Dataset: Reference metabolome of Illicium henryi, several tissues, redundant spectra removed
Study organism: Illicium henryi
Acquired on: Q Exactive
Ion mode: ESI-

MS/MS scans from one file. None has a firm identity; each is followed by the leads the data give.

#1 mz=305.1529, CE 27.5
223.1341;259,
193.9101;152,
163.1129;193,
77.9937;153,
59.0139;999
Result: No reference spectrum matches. No confident formula. Low-mass fragments fit 163.1129 C11H15O-, 59.0139 C2H3O2-.

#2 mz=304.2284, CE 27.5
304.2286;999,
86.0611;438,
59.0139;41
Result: Likely formula C19H31NO2 ([M-H]-, ion C19H30NO2-). Class: Benzene and substituted derivatives. (p = 0.89).
Fragment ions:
304.2286 C19H30NO2- precursor
86.0611 C4H8NO-
59.0139 C2H3O2-
Possible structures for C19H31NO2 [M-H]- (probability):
3-(3,5-ditert-butyl-4-hydroxyphenyl)-N-ethylpropanamide, CCNC(=O)CCc1cc(C(C)(C)C)c(O)c(C(C)(C)C)c1 0.13
CN(C)C(=O)CCc1cc(C(C)(C)C)c(O)c(C(C)(C)C)c1 0.05
other 0.82

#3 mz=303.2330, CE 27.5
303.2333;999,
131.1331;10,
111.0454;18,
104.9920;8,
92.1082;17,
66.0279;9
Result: Composition C20H31O2-; not identified further.

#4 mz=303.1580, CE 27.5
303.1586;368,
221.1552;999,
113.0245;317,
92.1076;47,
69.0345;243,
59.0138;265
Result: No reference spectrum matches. No confident formula. Low-mass fragments fit 113.0245 C5H5O3-, 69.0345 C4H5O-, 59.0138 C2H3O2-.

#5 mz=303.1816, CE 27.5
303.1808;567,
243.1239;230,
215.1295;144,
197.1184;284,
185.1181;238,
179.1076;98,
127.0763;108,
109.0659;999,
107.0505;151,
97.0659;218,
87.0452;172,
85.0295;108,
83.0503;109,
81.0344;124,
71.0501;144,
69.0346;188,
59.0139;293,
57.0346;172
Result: Ion formula probably C15H27O6-. (p = 0.84).
Fragment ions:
303.1808 C15H27O6- precursor
243.1239 C12H19O5- loss of C3H8O
215.1295 C11H19O4- loss of C4H8O2
197.1184 C11H17O3- loss of C4H10O3
185.1181 C10H17O3- loss of C5H10O3
127.0763 C7H11O2- loss of C8H16O4
109.0659 C7H9O- loss of C8H18O5
107.0505 C7H7O- loss of C8H20O5
97.0659 C6H9O-
87.0452 C4H7O2-
85.0295 C4H5O2-
83.0503 C5H7O-
81.0344 C5H5O-
71.0501 C4H7O-
69.0346 C4H5O-
59.0139 C2H3O2-
57.0346 C3H5O-

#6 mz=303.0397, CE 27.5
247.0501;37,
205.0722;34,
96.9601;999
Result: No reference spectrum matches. Ranked ion formulas (unconfirmed): C8H15O10S- 0.53.

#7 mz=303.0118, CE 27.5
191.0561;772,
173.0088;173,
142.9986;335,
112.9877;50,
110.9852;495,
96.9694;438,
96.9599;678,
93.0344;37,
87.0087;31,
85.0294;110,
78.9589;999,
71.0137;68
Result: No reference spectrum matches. No confident formula. Low-mass fragments fit 142.9986 C5H3O5-, 85.0294 C4H5O2-, 71.0137 C3H3O2-.

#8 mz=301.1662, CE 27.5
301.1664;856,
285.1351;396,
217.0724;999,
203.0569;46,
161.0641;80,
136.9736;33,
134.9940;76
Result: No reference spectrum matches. Ranked ion formulas (unconfirmed): C15H25O6- 0.69. Top candidate: [M-H]- of C15H26O6. Under C15H25O6-: peaks explained: 285.1351 C14H21O6-, 217.0724 C9H13O6-, 203.0569 C8H11O6-, 134.9940 C3H3O6-.

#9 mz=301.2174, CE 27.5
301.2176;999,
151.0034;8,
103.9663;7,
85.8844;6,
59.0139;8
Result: Likely formula C20H30O2 ([M-H]-, ion C20H29O2-).

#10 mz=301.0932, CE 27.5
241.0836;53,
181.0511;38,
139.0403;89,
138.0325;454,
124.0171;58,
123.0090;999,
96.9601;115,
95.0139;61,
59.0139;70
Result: Tentatively Tachioside, COc1cc(OC2OC(CO)C(O)C(O)C2O)ccc1O or a related isomer (C13H18O8, [M-H]-). Class: Organooxygen compounds. (p = 0.51).
Fragment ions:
139.0403 C7H7O3- loss of C6H10O5
138.0325 C7H6O3-•
95.0139 C5H3O2-
59.0139 C2H3O2-
Possible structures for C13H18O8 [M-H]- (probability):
Tachioside, COc1cc(OC2OC(CO)C(O)C(O)C2O)ccc1O 0.18
Methoxybenzenediol + O-Hex, COc1cc(O)ccc1OC1OC(CO)C(O)C(O)C1O 0.05
other 0.77

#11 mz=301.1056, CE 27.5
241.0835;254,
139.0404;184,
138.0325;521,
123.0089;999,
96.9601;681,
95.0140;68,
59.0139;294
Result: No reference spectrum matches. No confident formula. Low-mass fragments fit 139.0404 C7H7O3-, 95.0140 C5H3O2-, 59.0139 C2H3O2-.

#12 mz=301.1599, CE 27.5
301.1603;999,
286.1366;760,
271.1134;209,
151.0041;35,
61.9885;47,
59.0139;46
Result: Likely formula C22H22O ([M-H]-, ion C22H21O-). (p = 0.89).
Fragment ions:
301.1603 C22H21O- precursor
286.1366 C21H18O-•
271.1134 C20H15O- loss of C2H6

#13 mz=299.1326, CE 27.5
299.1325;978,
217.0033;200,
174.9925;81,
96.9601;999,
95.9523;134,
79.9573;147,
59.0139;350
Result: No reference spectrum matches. Ranked ion formulas (unconfirmed): C15H23O4S- 0.51. Top candidate: [M-H]- of C15H24O4S. Under C15H23O4S-: assigned ions: 96.9601 HO4S-, 59.0139 C2H3O2-.

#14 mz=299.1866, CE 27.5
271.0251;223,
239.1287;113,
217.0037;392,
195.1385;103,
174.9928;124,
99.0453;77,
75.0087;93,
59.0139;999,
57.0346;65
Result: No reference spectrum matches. No confident formula. Low-mass fragments fit 99.0453 C5H7O2-, 75.0087 C2H3O3-, 59.0139 C2H3O2-, 57.0346 C3H5O-.

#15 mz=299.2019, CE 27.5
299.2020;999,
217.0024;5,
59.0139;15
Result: Ion formula probably C20H27O2-. (p = 0.68).
Fragment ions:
299.2020 C20H27O2- precursor
59.0139 C2H3O2-
Possible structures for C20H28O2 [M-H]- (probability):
dehydroabietic acid, CC(C)c1ccc2c(c1)CCC1C(C)(C(=O)O)CCCC21C 0.26
CC1=CC23CCC4C5(C)CCCC4(COC5=O)C2CCC1C3 0.04
other 0.70

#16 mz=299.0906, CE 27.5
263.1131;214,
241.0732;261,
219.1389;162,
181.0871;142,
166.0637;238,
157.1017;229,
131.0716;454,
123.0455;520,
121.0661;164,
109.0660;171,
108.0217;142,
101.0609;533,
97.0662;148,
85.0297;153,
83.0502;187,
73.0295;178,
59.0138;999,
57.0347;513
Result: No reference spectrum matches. No confident formula. Low-mass fragments fit 131.0716 C6H11O3-, 123.0455 C7H7O2-, 121.0661 C8H9O-, 109.0660 C7H9O-, 101.0609 C5H9O2-, 97.0662 C6H9O-, 85.0297 C4H5O2-, 83.0502 C5H7O-, 73.0295 C3H5O2-, 59.0138 C2H3O2-, 57.0347 C3H5O-.

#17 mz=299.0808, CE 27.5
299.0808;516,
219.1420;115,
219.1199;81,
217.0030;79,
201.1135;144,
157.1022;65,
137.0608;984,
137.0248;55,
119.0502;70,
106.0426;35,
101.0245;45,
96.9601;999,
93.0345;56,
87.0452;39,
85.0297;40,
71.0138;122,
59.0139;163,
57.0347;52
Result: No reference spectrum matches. Ranked ion formulas (unconfirmed): C10H19O8S- 0.85. Under C10H19O8S-: fragments: 217.0030 C4H9O8S-, 201.1135 C10H17O4-, 137.0608 C8H9O2-, 137.0248 C7H5O3-, 119.0502 C8H7O-, 101.0245 C4H5O3-, 96.9601 HO4S-, 93.0345 C6H5O-, 85.0297 C4H5O2-, 71.0138 C3H3O2-, 59.0139 C2H3O2-, 57.0347 C3H5O-.

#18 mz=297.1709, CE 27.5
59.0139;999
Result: Likely formula C16H26O5 ([M-H]-, ion C16H25O5-). (p = 0.86).
Fragment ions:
59.0139 C2H3O2-

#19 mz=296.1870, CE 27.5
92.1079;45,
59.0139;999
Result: Likely formula C16H27NO4 ([M-H]-, ion C16H26NO4-). (p = 0.74).
Fragment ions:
59.0139 C2H3O2-

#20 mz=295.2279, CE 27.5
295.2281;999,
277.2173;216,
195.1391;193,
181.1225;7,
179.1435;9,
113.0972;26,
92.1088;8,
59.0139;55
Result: Tentatively the lipid FA 18:2;O (C18H32O3, [M-H]-). (p = 0.54).
Fragment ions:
295.2281 C18H31O3- precursor
277.2173 C18H29O2- loss of H2O
195.1391 C12H19O2- loss of C6H12O
179.1435 C12H19O- loss of C6H12O2
113.0972 C7H13O- loss of C11H18O2
59.0139 C2H3O2-

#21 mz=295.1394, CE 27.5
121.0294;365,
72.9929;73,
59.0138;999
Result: Likely formula C12H24O8 ([M-H]-, ion C12H23O8-). (p = 0.74).
Fragment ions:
121.0294 C7H5O2- loss of C5H18O6
72.9929 C2HO3-
59.0138 C2H3O2-

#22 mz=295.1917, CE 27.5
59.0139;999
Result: Likely formula C17H28O4 ([M-H]-, ion C17H27O4-). (p = 0.89).
Fragment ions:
59.0139 C2H3O2-

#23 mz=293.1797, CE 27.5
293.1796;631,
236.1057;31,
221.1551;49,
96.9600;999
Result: Tentatively Myristyl sulfate, CCCCCCCCCCCCCCOS(=O)(=O)O or a related isomer (C14H30O4S, [M-H]-). Class: Organic sulfuric acids and derivatives. (p = 0.51).
Fragment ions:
293.1796 C14H29O4S- precursor
221.1551 C14H21O2- loss of H8O2S
96.9600 HO4S- loss of C14H28
Possible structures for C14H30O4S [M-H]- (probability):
Myristyl sulfate, CCCCCCCCCCCCCCOS(=O)(=O)O 0.51
sodium-tetradecyl-sulfate, CCCCC(CC)CCC(CC(C)C)OS(=O)(=O)O 0.11
other 0.38

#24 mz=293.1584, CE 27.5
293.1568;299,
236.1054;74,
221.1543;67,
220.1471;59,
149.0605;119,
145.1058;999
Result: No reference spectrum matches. Ranked ion formulas (unconfirmed): C17H25O2S- 0.74. Top candidate: [M-H]- of C17H26O2S. Under C17H25O2S-: fragment formulas: 221.1543 C14H21O2-, 149.0605 C9H9O2-, 145.1058 C8H17S-.

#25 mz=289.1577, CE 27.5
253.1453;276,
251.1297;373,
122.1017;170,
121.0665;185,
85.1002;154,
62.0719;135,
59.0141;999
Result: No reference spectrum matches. No confident formula. Low-mass fragments fit 121.0665 C8H9O-, 59.0141 C2H3O2-.
